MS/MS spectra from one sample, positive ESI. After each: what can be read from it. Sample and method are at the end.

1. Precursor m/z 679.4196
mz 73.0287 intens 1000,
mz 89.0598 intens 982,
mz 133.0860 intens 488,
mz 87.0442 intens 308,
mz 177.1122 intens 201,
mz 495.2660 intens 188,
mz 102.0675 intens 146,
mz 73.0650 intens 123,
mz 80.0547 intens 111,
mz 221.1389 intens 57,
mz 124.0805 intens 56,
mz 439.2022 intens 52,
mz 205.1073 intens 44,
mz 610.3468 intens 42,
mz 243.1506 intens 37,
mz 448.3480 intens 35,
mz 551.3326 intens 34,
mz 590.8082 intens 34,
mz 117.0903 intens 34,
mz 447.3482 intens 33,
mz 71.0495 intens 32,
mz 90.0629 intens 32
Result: By mass alone: 133.0860 C6H13O3+, 89.0598 C4H9O2+, 87.0442 C4H7O2+, 73.0650 C4H9O+, 73.0287 C3H5O2+. Elutes at 207 s.

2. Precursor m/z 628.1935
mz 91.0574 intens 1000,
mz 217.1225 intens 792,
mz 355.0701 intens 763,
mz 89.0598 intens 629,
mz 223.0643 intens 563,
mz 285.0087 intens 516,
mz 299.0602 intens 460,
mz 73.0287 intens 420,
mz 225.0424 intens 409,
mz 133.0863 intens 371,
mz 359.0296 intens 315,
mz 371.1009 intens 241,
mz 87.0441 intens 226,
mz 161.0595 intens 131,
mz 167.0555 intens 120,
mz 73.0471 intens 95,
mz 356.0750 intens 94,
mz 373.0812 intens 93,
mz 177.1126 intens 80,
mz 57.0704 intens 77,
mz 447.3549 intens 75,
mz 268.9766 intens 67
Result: Likely siloxane background ion. Estimated probability 0.95. Elutes at 208 s.

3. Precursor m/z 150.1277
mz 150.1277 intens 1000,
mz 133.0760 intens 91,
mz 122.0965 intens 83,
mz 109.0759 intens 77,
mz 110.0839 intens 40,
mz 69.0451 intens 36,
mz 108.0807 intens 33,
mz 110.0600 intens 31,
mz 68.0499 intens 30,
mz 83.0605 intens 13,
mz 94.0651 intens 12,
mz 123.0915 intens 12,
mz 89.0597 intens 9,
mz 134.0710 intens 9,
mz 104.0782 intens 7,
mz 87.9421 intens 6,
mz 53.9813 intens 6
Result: Composition C10H16N+; not identified further. Elutes at 208 s.

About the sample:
MS platform: Q Exactive
Run type: blank
Method: Kinetex 1.3 um C18
Data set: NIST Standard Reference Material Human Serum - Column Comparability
Tags: GNPS, NIST, Serum, Chromatography
